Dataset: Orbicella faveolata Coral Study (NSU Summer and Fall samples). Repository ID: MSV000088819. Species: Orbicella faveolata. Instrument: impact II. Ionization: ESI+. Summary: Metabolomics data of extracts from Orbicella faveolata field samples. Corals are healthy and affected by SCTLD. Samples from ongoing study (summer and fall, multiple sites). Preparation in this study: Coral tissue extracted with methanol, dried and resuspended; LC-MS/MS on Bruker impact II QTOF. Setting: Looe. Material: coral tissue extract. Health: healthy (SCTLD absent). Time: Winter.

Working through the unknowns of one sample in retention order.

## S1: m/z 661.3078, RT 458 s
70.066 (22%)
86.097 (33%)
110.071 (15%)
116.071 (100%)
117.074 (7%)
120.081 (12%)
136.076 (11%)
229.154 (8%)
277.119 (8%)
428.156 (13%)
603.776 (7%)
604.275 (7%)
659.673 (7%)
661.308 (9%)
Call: Fragments with one fitting formula: 136.076 C8H10NO+, 120.081 C8H10N+, 116.071 C5H10NO2+, 110.071 C5H8N3+, 86.097 C5H12N+, 70.066 C4H8N+. No confident formula. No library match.

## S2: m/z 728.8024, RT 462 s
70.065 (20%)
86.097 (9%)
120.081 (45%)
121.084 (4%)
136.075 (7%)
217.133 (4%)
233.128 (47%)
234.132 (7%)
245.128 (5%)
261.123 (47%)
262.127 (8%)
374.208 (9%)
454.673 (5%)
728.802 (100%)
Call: Fragments with one fitting formula: 120.081 C8H10N+, 86.097 C5H12N+, 70.065 C4H8N+. No confident formula. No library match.

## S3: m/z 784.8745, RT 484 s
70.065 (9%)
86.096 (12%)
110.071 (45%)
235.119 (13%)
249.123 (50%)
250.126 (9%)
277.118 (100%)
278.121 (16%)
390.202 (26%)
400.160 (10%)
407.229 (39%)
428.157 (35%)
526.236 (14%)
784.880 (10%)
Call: Fragments with one fitting formula: 110.071 C5H8N3+, 86.096 C5H12N+, 70.065 C4H8N+. No confident formula. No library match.

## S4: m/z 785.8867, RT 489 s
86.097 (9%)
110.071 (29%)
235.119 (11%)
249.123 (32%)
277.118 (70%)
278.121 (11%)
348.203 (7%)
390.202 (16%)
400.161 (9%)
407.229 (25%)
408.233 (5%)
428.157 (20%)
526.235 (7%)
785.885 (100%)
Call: Fragments with one fitting formula: 110.071 C5H8N3+, 86.097 C5H12N+. No confident formula. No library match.

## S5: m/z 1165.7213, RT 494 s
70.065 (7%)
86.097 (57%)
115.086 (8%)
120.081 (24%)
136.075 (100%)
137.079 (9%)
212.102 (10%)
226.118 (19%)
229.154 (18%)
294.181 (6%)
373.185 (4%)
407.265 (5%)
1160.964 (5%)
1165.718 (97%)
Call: Fragments with one fitting formula: 120.081 C8H10N+, 115.086 C5H11N2O+, 86.097 C5H12N+, 70.065 C4H8N+. No confident formula. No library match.

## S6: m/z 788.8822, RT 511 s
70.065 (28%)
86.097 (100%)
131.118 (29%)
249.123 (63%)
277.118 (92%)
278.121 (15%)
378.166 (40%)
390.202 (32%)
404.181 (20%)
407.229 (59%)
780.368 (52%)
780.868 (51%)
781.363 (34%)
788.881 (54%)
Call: Fragments with one fitting formula: 131.118 C6H15N2O+, 86.097 C5H12N+, 70.065 C4H8N+. No confident formula. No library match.

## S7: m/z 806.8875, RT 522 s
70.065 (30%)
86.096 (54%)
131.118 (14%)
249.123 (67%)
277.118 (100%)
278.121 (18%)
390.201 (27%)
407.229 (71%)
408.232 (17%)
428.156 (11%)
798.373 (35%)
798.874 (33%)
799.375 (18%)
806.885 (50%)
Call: Fragments with one fitting formula: 86.096 C5H12N+, 70.065 C4H8N+. No confident formula. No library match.

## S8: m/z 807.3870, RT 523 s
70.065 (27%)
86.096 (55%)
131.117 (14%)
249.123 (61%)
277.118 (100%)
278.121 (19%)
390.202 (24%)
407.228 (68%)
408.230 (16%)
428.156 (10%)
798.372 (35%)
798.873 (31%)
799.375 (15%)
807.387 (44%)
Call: Fragments with one fitting formula: 86.096 C5H12N+, 70.065 C4H8N+. No confident formula. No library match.

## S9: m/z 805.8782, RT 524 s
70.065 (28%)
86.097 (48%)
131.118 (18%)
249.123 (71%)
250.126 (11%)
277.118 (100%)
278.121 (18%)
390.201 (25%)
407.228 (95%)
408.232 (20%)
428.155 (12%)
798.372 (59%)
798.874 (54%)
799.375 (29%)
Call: Fragments with one fitting formula: 86.097 C5H12N+, 70.065 C4H8N+. No confident formula. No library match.

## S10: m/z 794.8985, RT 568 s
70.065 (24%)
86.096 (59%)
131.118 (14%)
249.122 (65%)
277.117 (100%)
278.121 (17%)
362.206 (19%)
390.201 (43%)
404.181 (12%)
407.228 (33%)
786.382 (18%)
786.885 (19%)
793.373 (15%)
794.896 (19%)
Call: Fragments with one fitting formula: 86.096 C5H12N+, 70.065 C4H8N+. No confident formula. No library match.

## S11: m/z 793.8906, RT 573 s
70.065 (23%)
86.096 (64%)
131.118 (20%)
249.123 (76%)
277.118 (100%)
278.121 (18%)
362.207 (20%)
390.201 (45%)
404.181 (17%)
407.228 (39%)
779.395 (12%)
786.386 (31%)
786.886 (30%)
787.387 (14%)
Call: Fragments with one fitting formula: 86.096 C5H12N+, 70.065 C4H8N+. No confident formula. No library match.

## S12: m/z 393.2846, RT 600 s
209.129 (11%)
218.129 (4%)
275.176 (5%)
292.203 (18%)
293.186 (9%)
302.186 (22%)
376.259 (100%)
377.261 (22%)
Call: [M+NH4]+ of C21H33N3O3; best candidate, uncertain: CC(C)(C)C(=O)Nc1cc(NC(=O)C(C)(C)C)cc(NC(=O)C(C)(C)C)c1. Class: Benzene and substituted derivatives. (p = 0.67).
Structure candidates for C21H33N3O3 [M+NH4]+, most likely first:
CC(C)(C)C(=O)Nc1cc(NC(=O)C(C)(C)C)cc(NC(=O)C(C)(C)C)c1: 0.67
N-[3,5-bis(2-methylbutanoylamino)phenyl]-2-methylbutanamide, CCC(C)C(=O)Nc1cc(NC(=O)C(C)CC)cc(NC(=O)C(C)CC)c1: 0.05
other: 0.28
Fragment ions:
m/z 376.259 C21H34N3O3+
m/z 293.186 C16H25N2O3+
m/z 292.203 C16H26N3O2+
m/z 275.176 C16H23N2O2+
m/z 209.129 C11H17N2O2+

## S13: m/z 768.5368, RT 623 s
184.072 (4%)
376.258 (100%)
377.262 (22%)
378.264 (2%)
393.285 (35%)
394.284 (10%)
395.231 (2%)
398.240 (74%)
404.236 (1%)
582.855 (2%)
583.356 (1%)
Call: [2M+NH4]+ of C21H33N3O3; best candidate, uncertain: CC(C)(C)C(=O)Nc1cc(NC(=O)C(C)(C)C)cc(NC(=O)C(C)(C)C)c1. Class: Benzene and substituted derivatives. Another ion of the same compound would help confirm this. (p = 0.64).
Fragment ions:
m/z 398.240 C18H32N5O5+

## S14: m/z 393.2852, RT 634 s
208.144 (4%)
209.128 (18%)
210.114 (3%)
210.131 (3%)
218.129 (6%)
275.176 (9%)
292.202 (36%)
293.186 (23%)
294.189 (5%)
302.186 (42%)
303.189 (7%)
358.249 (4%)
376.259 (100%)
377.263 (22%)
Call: [M+NH4]+ of C21H33N3O3; best candidate, uncertain: CC(C)(C)C(=O)Nc1cc(NC(=O)C(C)(C)C)cc(NC(=O)C(C)(C)C)c1. Class: Benzene and substituted derivatives. (p = 0.66).
Structure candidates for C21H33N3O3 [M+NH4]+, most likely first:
CC(C)(C)C(=O)Nc1cc(NC(=O)C(C)(C)C)cc(NC(=O)C(C)(C)C)c1: 0.66
N-[3,5-bis(2-methylbutanoylamino)phenyl]-2-methylbutanamide, CCC(C)C(=O)Nc1cc(NC(=O)C(C)CC)cc(NC(=O)C(C)CC)c1: 0.05
other: 0.29
Fragment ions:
m/z 376.259 C21H34N3O3+
m/z 302.186 C19H26O3+•
m/z 293.186 C16H25N2O3+
m/z 292.202 C16H26N3O2+
m/z 275.176 C16H23N2O2+
m/z 218.129 C12H16N3O+
m/z 209.128 C11H17N2O2+

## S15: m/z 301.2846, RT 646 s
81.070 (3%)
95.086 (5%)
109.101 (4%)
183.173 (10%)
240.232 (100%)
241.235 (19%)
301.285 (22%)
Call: [M+H]+ of C17H36N2O2; probably lauramidopropyl dimethylamine oxide, CCCCCCCCCCCC(=O)NCCC[N+](C)(C)[O-] or a near isomer. Class: Fatty Acyls. (p = 0.76).
Structure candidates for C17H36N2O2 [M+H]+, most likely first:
lauramidopropyl dimethylamine oxide, CCCCCCCCCCCC(=O)NCCC[N+](C)(C)[O-]: 0.76
other: 0.24
Fragment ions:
m/z 301.285 C17H37N2O2+ precursor
m/z 240.232 C15H30NO+
m/z 109.101 C8H13+
m/z 95.086 C7H11+

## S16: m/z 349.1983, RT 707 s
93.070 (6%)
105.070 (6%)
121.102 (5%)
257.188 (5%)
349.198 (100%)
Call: Best ion formula, uncertain: C18H30NaO5+. (p = 0.64).
Fragment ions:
m/z 349.198 C18H30NaO5+ precursor
m/z 257.188 C16H26NaO+
m/z 121.102 C9H13+
m/z 105.070 C8H9+
m/z 93.070 C7H9+

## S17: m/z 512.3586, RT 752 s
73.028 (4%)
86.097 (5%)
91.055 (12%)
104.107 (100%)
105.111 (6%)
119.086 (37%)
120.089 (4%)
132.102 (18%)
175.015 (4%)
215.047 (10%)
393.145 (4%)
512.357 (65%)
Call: Fragments with one fitting formula: 132.102 C6H14NO2+, 119.086 C9H11+, 104.107 C5H14NO+, 91.055 C7H7+. No confident formula. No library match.

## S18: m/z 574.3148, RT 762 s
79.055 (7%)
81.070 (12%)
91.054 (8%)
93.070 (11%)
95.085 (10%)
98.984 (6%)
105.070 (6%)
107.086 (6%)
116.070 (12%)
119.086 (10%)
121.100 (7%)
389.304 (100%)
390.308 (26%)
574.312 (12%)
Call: Likely the lipid LPS 22:4 (C28H48NO9P, [M+H]+). (p = 0.72).
Fragment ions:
m/z 574.312 C28H49NO9P+ precursor
m/z 389.304 C25H41O3+
m/z 121.100 C9H13+
m/z 119.086 C9H11+
m/z 116.070 C5H10NO2+
m/z 107.086 C8H11+
m/z 105.070 C8H9+
m/z 98.984 H4O4P+
m/z 95.085 C7H11+
m/z 93.070 C7H9+
m/z 91.054 C7H7+
m/z 81.070 C6H9+
m/z 79.055 C6H7+

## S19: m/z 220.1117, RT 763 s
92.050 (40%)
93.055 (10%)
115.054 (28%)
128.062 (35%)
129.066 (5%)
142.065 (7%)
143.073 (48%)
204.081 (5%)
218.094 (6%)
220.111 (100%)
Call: [M+H]+ of C16H13N, probably N-phenyl-2H-naphthalen-1-imine, C1=Cc2ccccc2C(=Nc2ccccc2)C1. Class: Naphthalenes. (p = 0.72).
Structure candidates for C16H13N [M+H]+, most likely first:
N-phenyl-2H-naphthalen-1-imine, C1=Cc2ccccc2C(=Nc2ccccc2)C1: 0.72
N-phenyl-1H-naphthalen-2-imine, C1=Cc2ccccc2CC1=Nc1ccccc1: 0.06
other: 0.22
Fragment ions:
m/z 220.111 C16H14N+ precursor
m/z 204.081 C15H10N+
m/z 143.073 C10H9N+•
m/z 142.065 C10H8N+ (piece *N=C1CC=Cc2ccccc21)
m/z 128.062 C10H8+•
m/z 115.054 C9H7+
m/z 92.050 C6H6N+

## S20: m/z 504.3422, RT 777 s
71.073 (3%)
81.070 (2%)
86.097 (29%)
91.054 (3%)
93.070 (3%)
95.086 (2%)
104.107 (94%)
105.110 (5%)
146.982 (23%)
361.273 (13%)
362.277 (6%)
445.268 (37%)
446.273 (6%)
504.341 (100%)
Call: A weak lead: LPC O-16:0, C24H52NO6P, [M+Na]+. (p = 0.59).
Fragment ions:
m/z 504.341 C24H52NNaO6P+ precursor
m/z 445.268 C21H43NaO6P+
m/z 146.982 C2H5NaO4P+
m/z 104.107 C5H14NO+
m/z 86.097 C5H12N+

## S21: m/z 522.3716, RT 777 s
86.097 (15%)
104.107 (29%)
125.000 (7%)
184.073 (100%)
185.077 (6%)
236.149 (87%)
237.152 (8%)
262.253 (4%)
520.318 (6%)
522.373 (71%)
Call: Fragments with one fitting formula: 104.107 C5H14NO+, 86.097 C5H12N+. No confident formula. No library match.

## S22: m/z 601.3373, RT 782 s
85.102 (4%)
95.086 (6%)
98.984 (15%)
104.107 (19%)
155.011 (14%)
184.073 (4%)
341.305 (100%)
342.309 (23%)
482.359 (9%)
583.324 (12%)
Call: Likely the lipid LPI 18:0 (C27H53O12P, [M+H]+). (p = 0.76).
Fragment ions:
m/z 583.324 C27H52O11P+
m/z 341.305 C21H41O3+
m/z 155.011 C3H8O5P+
m/z 98.984 H4O4P+
m/z 95.086 C7H11+
m/z 85.102 C6H13+

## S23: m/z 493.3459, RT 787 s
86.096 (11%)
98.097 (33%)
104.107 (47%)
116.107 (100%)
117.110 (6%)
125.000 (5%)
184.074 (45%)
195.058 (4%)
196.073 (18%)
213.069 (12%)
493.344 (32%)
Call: Fragments with one fitting formula: 116.107 C6H14NO+, 104.107 C5H14NO+, 98.097 C6H12N+, 86.096 C5H12N+. No confident formula. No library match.

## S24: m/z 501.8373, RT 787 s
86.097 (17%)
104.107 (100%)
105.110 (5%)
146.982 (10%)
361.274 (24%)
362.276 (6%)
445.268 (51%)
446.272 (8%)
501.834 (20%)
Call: Fragments with one fitting formula: 104.107 C5H14NO+, 86.097 C5H12N+. No confident formula. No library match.

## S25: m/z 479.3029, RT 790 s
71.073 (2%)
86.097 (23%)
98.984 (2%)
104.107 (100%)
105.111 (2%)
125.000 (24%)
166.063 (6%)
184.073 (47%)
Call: Fragments with one fitting formula: 104.107 C5H14NO+, 86.097 C5H12N+. No confident formula. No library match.

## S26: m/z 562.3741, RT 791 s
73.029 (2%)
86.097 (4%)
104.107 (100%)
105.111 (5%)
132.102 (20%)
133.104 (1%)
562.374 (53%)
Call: [M+H]+ of C32H51NO7; a weak lead is LDGCC 22:6, CCC=CCC=CCC=CCC=CCC=CCC=CCCC(=O)OCC(O)COC(OCC[N+](C)(C)C)C(=O)[O-] or something close to it. Class: Glycerolipids. (p = 0.66).
Structure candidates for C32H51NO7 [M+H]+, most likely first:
LDGCC 22:6, CCC=CCC=CCC=CCC=CCC=CCC=CCCC(=O)OCC(O)COC(OCC[N+](C)(C)C)C(=O)[O-]: 0.66
CCC=CCC=CCC=CCC=CCC=CCC=CCCC(=O)OC(CO)COC(OCC[N+](C)(C)C)C(=O)[O-] (in silico): 0.03
other: 0.31
Fragment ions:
m/z 562.374 C32H52NO7+ precursor
m/z 132.102 C6H14NO2+
m/z 104.107 C5H14NO+

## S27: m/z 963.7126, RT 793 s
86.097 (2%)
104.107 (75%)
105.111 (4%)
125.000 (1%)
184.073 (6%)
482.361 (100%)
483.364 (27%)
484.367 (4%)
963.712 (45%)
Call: Best ion formula, uncertain: C48H105N2O12P2+. Class: Glycerophospholipids. (p = 0.89).
Fragment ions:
m/z 963.712 C48H105N2O12P2+ precursor
m/z 104.107 C5H14NO+

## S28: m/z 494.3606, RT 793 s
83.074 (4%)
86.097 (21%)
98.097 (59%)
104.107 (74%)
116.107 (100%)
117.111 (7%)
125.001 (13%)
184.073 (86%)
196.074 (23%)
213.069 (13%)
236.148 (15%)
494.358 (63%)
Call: Best ion formula, uncertain: C25H53NO6P+. Class: Glycerophospholipids. (p = 0.81).
Fragment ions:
m/z 494.358 C25H53NO6P+ precursor
m/z 213.069 C10H14O3P+
m/z 196.074 C6H15NO4P+
m/z 125.001 C2H6O4P+
m/z 116.107 C6H14NO+
m/z 104.107 C5H14NO+
m/z 98.097 C6H12N+
m/z 86.097 C5H12N+

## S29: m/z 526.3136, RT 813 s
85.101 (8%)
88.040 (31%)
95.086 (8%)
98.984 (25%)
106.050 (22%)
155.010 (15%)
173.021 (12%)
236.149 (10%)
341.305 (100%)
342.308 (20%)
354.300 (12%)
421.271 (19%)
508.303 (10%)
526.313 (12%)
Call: A weak lead: LPS 18:0, C24H48NO9P, [M+H]+. (p = 0.67).
Fragment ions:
m/z 526.313 C24H49NO9P+ precursor
m/z 508.303 C24H47NO8P+
m/z 421.271 C21H42O6P+
m/z 354.300 C21H40NO3+
m/z 341.305 C21H41O3+
m/z 236.149 C10H22NO5+
m/z 173.021 C3H10O6P+
m/z 155.010 C3H8O5P+
m/z 106.050 C3H8NO3+
m/z 98.984 H4O4P+
m/z 95.086 C7H11+
m/z 88.040 C3H6NO2+
m/z 85.101 C6H13+
